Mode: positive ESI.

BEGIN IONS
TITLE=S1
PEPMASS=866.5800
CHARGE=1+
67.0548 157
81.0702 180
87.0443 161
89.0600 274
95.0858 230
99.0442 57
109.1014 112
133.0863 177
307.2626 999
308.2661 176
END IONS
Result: Best ion formula, uncertain: C44H84NO15+. Estimated probability 0.60. Observed at 297 s.
Assigned peaks: m/z 67.0548 C5H7+ | m/z 81.0702 C6H9+ | m/z 87.0443 C4H7O2+ | m/z 89.0600 C4H9O2+ | m/z 95.0858 C7H11+ | m/z 99.0442 C5H7O2+ | m/z 109.1014 C8H13+ | m/z 133.0863 C6H13O3+ | m/z 307.2626 C20H35O2+

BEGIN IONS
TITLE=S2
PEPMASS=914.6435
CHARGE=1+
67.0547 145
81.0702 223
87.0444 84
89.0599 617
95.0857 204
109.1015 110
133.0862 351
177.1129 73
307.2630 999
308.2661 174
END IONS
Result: Best ion formula, uncertain: C46H92NO16+. Estimated probability 0.51. Observed at 297 s.
Assigned peaks: m/z 67.0547 C5H7+ | m/z 81.0702 C6H9+ | m/z 87.0444 C4H7O2+ | m/z 89.0599 C4H9O2+ | m/z 95.0857 C7H11+ | m/z 109.1015 C8H13+ | m/z 133.0862 C6H13O3+ | m/z 177.1129 C8H17O4+ | m/z 307.2630 C20H35O2+
Chance of each structure for C46H88O16 [M+NH4]+: 0.12 CCCCCC=CCC=CCCCCCCCC(=O)OCCOCCOCCOCCOCCOCCOCCOCCOCCOCCOCCOCCOCCOCCO (in silico) | 0.88 something else

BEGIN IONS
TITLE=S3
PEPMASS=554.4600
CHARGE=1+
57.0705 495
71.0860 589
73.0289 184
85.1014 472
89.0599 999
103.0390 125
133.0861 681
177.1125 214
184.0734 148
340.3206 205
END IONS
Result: [M+NH4]+ of C29H60O8; a weak lead is CCCCCCCCCCCCCCCOCCOCCOCCOCCOCCOCCOCCO or something close to it. Class: Organooxygen compounds. Estimated probability 0.52. Observed at 297 s.
Assigned peaks: m/z 57.0705 C4H9+ | m/z 71.0860 C5H11+ | m/z 73.0289 C3H5O2+ | m/z 85.1014 C6H13+ | m/z 103.0390 C4H7O3+ | m/z 184.0734 C9H12O4+•
Chance of each structure for C29H60O8 [M+NH4]+: 0.38 CCCCCCCCCCCCCCCOCCOCCOCCOCCOCCOCCOCCO | 0.62 something else

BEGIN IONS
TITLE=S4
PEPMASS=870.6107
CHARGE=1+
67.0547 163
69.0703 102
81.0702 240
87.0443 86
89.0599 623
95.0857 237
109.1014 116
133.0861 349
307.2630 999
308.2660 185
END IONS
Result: Best ion formula, uncertain: C44H88NO15+. Estimated probability 0.51. Observed at 298 s.
Assigned peaks: m/z 67.0547 C5H7+ | m/z 69.0703 C5H9+ | m/z 81.0702 C6H9+ | m/z 87.0443 C4H7O2+ | m/z 89.0599 C4H9O2+ | m/z 95.0857 C7H11+ | m/z 109.1014 C8H13+ | m/z 133.0861 C6H13O3+ | m/z 307.2630 C20H35O2+
Chance of each structure for C44H84O15 [M+NH4]+: 0.14 CCCCCC=CCC=CCCCCCCCC(=O)OCCOCCOCCOCCOCCOCCOCCOCCOCCOCCOCCOCCOCCO (in silico) | 0.86 something else

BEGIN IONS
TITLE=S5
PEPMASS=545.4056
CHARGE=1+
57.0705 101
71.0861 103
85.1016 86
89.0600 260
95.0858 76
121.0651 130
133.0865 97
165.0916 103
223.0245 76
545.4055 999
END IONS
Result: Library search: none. Candidate ion formulas, none certain: C30H57O8+ (94% of fragment height). The first would be C30H56O8 as [M+H]+. If C30H57O8+: fragments: 165.0916 C10H13O2+, 121.0651 C8H9O+, 95.0858 C7H11+, 85.1016 C6H13+, 71.0861 C5H11+, 57.0705 C4H9+. Observed at 299 s.

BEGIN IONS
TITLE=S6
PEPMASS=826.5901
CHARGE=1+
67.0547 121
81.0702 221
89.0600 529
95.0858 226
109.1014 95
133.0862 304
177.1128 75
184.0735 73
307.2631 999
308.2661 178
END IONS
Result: Ion C42H84NO14+, likely [M+NH4]+ of C42H80O14; structure open. Estimated probability 0.78. Observed at 299 s.
Assigned peaks: m/z 67.0547 C5H7+ | m/z 81.0702 C6H9+ | m/z 89.0600 C4H9O2+ | m/z 95.0858 C7H11+ | m/z 109.1014 C8H13+ | m/z 133.0862 C6H13O3+ | m/z 177.1128 C8H17O4+ | m/z 307.2631 C20H35O2+
Chance of each structure for C42H80O14 [M+NH4]+: 0.18 CCCCCC=CCC=CCCCCCCCC(=O)OCCOCCOCCOCCOCCOCCOCCOCCOCCOCCOCCOCCO (in silico) | 0.82 something else

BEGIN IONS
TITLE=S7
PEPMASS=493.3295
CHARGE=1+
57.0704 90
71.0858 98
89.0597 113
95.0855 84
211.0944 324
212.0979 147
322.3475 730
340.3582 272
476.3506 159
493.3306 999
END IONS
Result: Best ion formula, uncertain: C30H46NaO4+. A better scan would help confirm this. Observed at 299 s.

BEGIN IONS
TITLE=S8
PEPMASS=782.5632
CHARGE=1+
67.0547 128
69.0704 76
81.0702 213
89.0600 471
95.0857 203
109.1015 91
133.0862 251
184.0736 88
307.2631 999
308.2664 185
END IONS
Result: Ion C40H80NO13+, likely [M+NH4]+ of C40H76O13; structure open. Estimated probability 0.78. Observed at 299 s.
Assigned peaks: m/z 67.0547 C5H7+ | m/z 69.0704 C5H9+ | m/z 81.0702 C6H9+ | m/z 89.0600 C4H9O2+ | m/z 95.0857 C7H11+ | m/z 109.1015 C8H13+ | m/z 133.0862 C6H13O3+ | m/z 307.2631 C20H35O2+
Chance of each structure for C40H76O13 [M+NH4]+: 0.20 CCCCCC=CCC=CCCCCCCCC(=O)OCCOCCOCCOCCOCCOCCOCCOCCOCCOCCOCCO (in silico) | 0.80 something else

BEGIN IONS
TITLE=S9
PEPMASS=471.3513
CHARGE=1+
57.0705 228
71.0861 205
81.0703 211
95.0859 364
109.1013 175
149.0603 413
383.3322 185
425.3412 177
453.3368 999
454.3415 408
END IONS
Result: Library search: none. Formula: undetermined. Small ions: 109.1013 C8H13+, 95.0859 C7H11+, 81.0703 C6H9+, 71.0861 C5H11+, 57.0705 C4H9+. Observed at 300 s.

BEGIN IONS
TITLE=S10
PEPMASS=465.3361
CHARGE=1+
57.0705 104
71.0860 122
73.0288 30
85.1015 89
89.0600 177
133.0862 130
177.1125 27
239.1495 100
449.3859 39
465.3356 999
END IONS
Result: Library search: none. Formula: undetermined. Small ions: 89.0600 C4H9O2+, 85.1015 C6H13+, 73.0288 C3H5O2+, 71.0860 C5H11+, 57.0705 C4H9+. Often a marker: 89.0600 (polyethylene glycol unit); isomers are possible. Observed at 300 s.

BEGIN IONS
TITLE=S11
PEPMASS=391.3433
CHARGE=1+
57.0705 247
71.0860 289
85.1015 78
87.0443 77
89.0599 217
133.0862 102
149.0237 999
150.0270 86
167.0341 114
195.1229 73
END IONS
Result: Best ion formula, uncertain: C22H47O5+. Observed at 301 s.

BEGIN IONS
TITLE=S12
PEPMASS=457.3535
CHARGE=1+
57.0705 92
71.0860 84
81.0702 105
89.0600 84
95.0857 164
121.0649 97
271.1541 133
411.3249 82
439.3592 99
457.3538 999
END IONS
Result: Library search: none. Formula: undetermined. Small ions: 95.0857 C7H11+, 89.0600 C4H9O2+, 81.0702 C6H9+, 71.0860 C5H11+, 57.0705 C4H9+. Often a marker: 89.0600 (polyethylene glycol unit); isomers are possible. Observed at 301 s.

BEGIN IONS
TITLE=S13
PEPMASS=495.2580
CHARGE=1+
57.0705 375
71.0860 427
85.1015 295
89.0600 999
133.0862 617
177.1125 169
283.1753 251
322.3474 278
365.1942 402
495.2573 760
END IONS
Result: Best ion formula, uncertain: C24H40NaO9+. Another ion of the same compound would help confirm this. Estimated probability 0.71. Observed at 301 s.
Assigned peaks: m/z 57.0705 C4H9+ | m/z 71.0860 C5H11+ | m/z 85.1015 C6H13+ | m/z 89.0600 C4H9O2+ | m/z 133.0862 C6H13O3+ | m/z 177.1125 C8H17O4+ | m/z 283.1753 C12H27O7+ | m/z 495.2573 precursor

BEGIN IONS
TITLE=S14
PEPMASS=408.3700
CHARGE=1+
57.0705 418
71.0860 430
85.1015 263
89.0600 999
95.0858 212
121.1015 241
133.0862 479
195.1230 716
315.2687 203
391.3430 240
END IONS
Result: [M+NH4]+ of C22H46O5; a weak lead is 2-[2-[2-(2-tetradecoxyethoxy)ethoxy]ethoxy]ethanol, CCCCCCCCCCCCCCOCCOCCOCCOCCO or something close to it. Class: Organooxygen compounds. Estimated probability 0.62. Observed at 302 s.
Assigned peaks: m/z 57.0705 C4H9+ | m/z 71.0860 C5H11+ | m/z 85.1015 C6H13+ | m/z 95.0858 C7H11+ | m/z 121.1015 C9H13+ | m/z 195.1230 C8H19O5+ | m/z 391.3430 C22H47O5+ (NH3 lost)
Chance of each structure for C22H46O5 [M+NH4]+: 0.62 2-[2-[2-(2-tetradecoxyethoxy)ethoxy]ethoxy]ethanol, CCCCCCCCCCCCCCOCCOCCOCCOCCO | 0.38 something else

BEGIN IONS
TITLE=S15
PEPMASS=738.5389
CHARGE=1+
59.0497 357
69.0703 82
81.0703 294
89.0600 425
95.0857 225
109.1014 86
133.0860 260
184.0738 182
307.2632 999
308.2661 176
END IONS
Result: [M+NH4]+ of C38H72O12; a weak lead is CCCCCC=CCC=CCCCCCCCC(=O)OCCOCCOCCOCCOCCOCCOCCOCCOCCOCCO or something close to it. Estimated probability 0.63. Observed at 302 s.
Assigned peaks: m/z 59.0497 C3H7O+ | m/z 69.0703 C5H9+ | m/z 81.0703 C6H9+ | m/z 89.0600 C4H9O2+ | m/z 95.0857 C7H11+ | m/z 109.1014 C8H13+ | m/z 133.0860 C6H13O3+ | m/z 184.0738 C9H12O4+• | m/z 307.2632 C20H35O2+
Chance of each structure for C38H72O12 [M+NH4]+: 0.63 CCCCCC=CCC=CCCCCCCCC(=O)OCCOCCOCCOCCOCCOCCOCCOCCOCCOCCO | 0.37 something else

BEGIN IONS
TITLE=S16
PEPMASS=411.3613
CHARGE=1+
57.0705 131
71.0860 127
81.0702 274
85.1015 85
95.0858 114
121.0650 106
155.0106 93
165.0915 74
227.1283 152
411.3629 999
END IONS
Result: Best ion formula, uncertain: C29H47O+. Estimated probability 0.54. Observed at 304 s.
Assigned peaks: m/z 57.0705 C4H9+ | m/z 71.0860 C5H11+ | m/z 81.0702 C6H9+ | m/z 85.1015 C6H13+ | m/z 95.0858 C7H11+ | m/z 121.0650 C8H9O+ | m/z 411.3629 precursor
Chance of each structure for C29H46O [M+H]+: 0.34 Stigmasta-3,5-dien-7-one, CCC(CCC(C)C1CCC2C3C(=O)C=C4C=CCCC4(C)C3CCC12C)C(C)C | 0.04 CCC(CCC(C)C1CCC2C3=CC=C4CC(O)C=CC4(C)C3CCC21C)C(C)C | 0.62 something else

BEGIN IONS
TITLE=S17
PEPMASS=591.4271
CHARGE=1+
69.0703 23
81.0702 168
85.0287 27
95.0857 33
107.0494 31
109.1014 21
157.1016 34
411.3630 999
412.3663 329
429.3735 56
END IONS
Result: [M+H]+ of C35H58O7; a weak lead is CCC(CCC(C)C1CCC2C3C(=O)C=C4CC(OC5OC(CO)C(O)C(O)C5O)CCC4(C)C3CCC12C)C(C)C or something close to it. Class: Steroids and steroid derivatives. Estimated probability 0.67. Observed at 304 s.
Assigned peaks: m/z 81.0702 C6H9+ | m/z 411.3630 C29H47O+ | m/z 429.3735 C29H49O2+
Chance of each structure for C35H58O7 [M+H]+: 0.67 CCC(CCC(C)C1CCC2C3C(=O)C=C4CC(OC5OC(CO)C(O)C(O)C5O)CCC4(C)C3CCC12C)C(C)C | 0.33 something else

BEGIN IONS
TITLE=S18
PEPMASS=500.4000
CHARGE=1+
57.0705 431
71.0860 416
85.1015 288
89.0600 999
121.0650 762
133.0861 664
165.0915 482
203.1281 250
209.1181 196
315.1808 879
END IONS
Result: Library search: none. Formula: undetermined. Small ions: 89.0600 C4H9O2+, 85.1015 C6H13+, 71.0860 C5H11+, 57.0705 C4H9+. Often a marker: 89.0600 (polyethylene glycol unit); isomers are possible. Observed at 304 s.

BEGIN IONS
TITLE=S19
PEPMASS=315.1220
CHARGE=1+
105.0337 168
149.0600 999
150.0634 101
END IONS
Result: [M+H]+ of C18H18O5, probably Diethylene glycol dibenzoate, O=C(OCCOCCOC(=O)c1ccccc1)c1ccccc1. Estimated probability 0.84. Observed at 306 s.
Assigned peaks: m/z 105.0337 C7H5O+ benzoyl | m/z 149.0600 C9H9O2+ (*CCOC(=O)c1ccccc1)
Chance of each structure for C18H18O5 [M+H]+: 0.84 Diethylene glycol dibenzoate, O=C(OCCOCCOC(=O)c1ccccc1)c1ccccc1 | 0.16 something else

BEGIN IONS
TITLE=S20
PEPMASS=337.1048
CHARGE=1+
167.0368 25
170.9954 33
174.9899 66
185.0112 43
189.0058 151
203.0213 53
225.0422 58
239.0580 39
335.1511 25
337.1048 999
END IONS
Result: Best ion formula, uncertain: C18H18NaO5+. A better scan would help confirm this. Observed at 306 s.

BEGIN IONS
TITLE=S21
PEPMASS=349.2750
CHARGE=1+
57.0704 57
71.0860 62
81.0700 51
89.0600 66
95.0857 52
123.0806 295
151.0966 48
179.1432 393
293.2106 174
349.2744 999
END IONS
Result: A weak lead: FA 22:4;O, C22H36O3, [M+H]+. Estimated probability 0.58. Observed at 307 s.
Assigned peaks: m/z 57.0704 C4H9+ | m/z 71.0860 C5H11+ | m/z 81.0700 C6H9+ | m/z 95.0857 C7H11+ | m/z 123.0806 C8H11O+ | m/z 179.1432 C12H19O+ | m/z 293.2106 C18H29O3+ (C4H8 lost) | m/z 349.2744 precursor

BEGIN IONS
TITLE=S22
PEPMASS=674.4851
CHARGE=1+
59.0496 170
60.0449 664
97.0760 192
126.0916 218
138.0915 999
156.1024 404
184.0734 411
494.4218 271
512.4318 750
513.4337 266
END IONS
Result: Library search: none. Candidate ion formulas, none certain: C36H68NO10+ (95% of fragment height). Losses from the precursor: C6H10O5 to 512.4318, C6H12O6 to 494.4218. Small ions: 97.0760 C5H9N2+, 60.0449 C2H6NO+, 59.0496 C3H7O+. Observed at 307 s.

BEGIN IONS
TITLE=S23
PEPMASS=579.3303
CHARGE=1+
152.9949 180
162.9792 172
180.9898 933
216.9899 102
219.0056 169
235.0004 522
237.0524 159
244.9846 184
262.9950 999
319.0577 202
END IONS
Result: Best ion formula, uncertain: C28H52O10P+. Estimated probability 0.67. Observed at 307 s.
Assigned peaks: m/z 152.9949 C3H6O5P+ | m/z 162.9792 C4H4O5P+ | m/z 180.9898 C4H6O6P+ | m/z 216.9899 C7H6O6P+ | m/z 219.0056 C7H8O6P+ | m/z 235.0004 C7H8O7P+ | m/z 237.0524 C8H14O6P+ | m/z 244.9846 C8H6O7P+ | m/z 262.9950 C8H8O8P+

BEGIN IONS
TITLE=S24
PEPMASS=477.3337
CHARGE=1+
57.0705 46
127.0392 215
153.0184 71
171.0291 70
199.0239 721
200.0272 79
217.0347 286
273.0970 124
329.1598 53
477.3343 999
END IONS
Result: Best ion formula, uncertain: C30H46NaO3+. Another ion of the same compound would help confirm this. Observed at 307 s.

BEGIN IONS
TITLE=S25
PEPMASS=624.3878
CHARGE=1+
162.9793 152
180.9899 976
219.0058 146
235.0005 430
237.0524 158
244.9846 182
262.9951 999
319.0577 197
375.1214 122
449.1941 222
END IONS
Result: Best ion formula, uncertain: C30H59NO10P+. Estimated probability 0.67. Observed at 307 s.
Assigned peaks: m/z 162.9793 C4H4O5P+ | m/z 180.9899 C4H6O6P+ | m/z 219.0058 C7H8O6P+ | m/z 235.0005 C7H8O7P+ | m/z 237.0524 C8H14O6P+ | m/z 244.9846 C8H6O7P+ | m/z 262.9951 C8H8O8P+ | m/z 319.0577 C12H16O8P+

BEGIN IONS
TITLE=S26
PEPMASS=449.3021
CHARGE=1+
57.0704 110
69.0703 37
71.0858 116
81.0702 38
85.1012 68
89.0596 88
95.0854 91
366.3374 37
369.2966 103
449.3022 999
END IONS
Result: Ion C28H42NaO3+, likely [M+Na]+ of C28H42O3; structure open. A better scan would help confirm this. Estimated probability 0.74. Observed at 308 s.
Assigned peaks: m/z 57.0704 C4H9+ | m/z 69.0703 C5H9+ | m/z 71.0858 C5H11+ | m/z 81.0702 C6H9+ | m/z 85.1012 C6H13+ | m/z 95.0854 C7H11+ | m/z 449.3022 precursor

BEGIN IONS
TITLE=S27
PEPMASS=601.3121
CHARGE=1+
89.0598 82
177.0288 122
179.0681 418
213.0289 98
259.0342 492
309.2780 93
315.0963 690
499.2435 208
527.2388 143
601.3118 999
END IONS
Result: Ion C28H51NaO10P+, likely [M+Na]+ of C28H51O10P; structure open. Estimated probability 0.82. Observed at 308 s.
Assigned peaks: m/z 89.0598 C4H9O2+ | m/z 177.0288 C4H11NaO4P+ | m/z 179.0681 C8H12NaO3+ | m/z 213.0289 C7H11NaO4P+ | m/z 259.0342 C8H13NaO6P+ | m/z 315.0963 C12H21NaO6P+ | m/z 527.2388 C24H41NaO9P+ (C4H10O lost) | m/z 601.3118 precursor

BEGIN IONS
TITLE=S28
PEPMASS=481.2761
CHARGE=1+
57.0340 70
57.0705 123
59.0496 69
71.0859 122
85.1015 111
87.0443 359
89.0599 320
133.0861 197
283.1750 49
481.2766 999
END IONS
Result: Ion C24H42NaO8+, likely [M+Na]+ of C24H42O8; structure open. Class: Carboxylic acids and derivatives. Another ion of the same compound would help confirm this. Estimated probability 0.85. Observed at 308 s.
Assigned peaks: m/z 57.0340 C3H5O+ | m/z 57.0705 C4H9+ | m/z 59.0496 C3H7O+ | m/z 71.0859 C5H11+ | m/z 85.1015 C6H13+ | m/z 87.0443 C4H7O2+ | m/z 89.0599 C4H9O2+ | m/z 133.0861 C6H13O3+ | m/z 283.1750 C12H27O7+ | m/z 481.2766 precursor

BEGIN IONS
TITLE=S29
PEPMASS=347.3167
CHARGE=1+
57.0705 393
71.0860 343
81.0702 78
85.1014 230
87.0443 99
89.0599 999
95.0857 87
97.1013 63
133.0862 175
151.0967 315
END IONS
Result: [M+H]+ of C20H42O4; a weak lead is 2-[2-(2-tetradecoxyethoxy)ethoxy]ethanol, CCCCCCCCCCCCCCOCCOCCOCCO or something close to it. Class: Organooxygen compounds. Estimated probability 0.70. Observed at 310 s.
Assigned peaks: m/z 57.0705 C4H9+ | m/z 71.0860 C5H11+ | m/z 81.0702 C6H9+ | m/z 85.1014 C6H13+ | m/z 87.0443 C4H7O2+ | m/z 95.0857 C7H11+ | m/z 97.1013 C7H13+ | m/z 151.0967 C6H15O4+
Chance of each structure for C20H42O4 [M+H]+: 0.70 2-[2-(2-tetradecoxyethoxy)ethoxy]ethanol, CCCCCCCCCCCCCCOCCOCCOCCO | 0.30 something else

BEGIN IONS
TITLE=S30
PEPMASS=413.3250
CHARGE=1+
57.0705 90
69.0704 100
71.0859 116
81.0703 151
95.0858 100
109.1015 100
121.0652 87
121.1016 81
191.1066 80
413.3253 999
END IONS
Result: [M+Na]+ of C22H46O5; a weak lead is 2-[2-[2-(2-tetradecoxyethoxy)ethoxy]ethoxy]ethanol, CCCCCCCCCCCCCCOCCOCCOCCOCCO or something close to it. Class: Organooxygen compounds. Another ion of the same compound would help confirm this. Estimated probability 0.59. Observed at 310 s.
Assigned peaks: m/z 57.0705 C4H9+ | m/z 69.0704 C5H9+ | m/z 71.0859 C5H11+ | m/z 81.0703 C6H9+ | m/z 95.0858 C7H11+ | m/z 109.1015 C8H13+ | m/z 121.0652 C8H9O+ | m/z 121.1016 C9H13+ | m/z 413.3253 precursor

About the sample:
Source: Homo sapiens
Mass spectrometer: Q Exactive
Method: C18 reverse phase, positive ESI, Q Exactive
Extract: ethanol-water (9:1)
Material: feces
Time: day 7
Tags: SEED, untargeted metabolomics, fecal
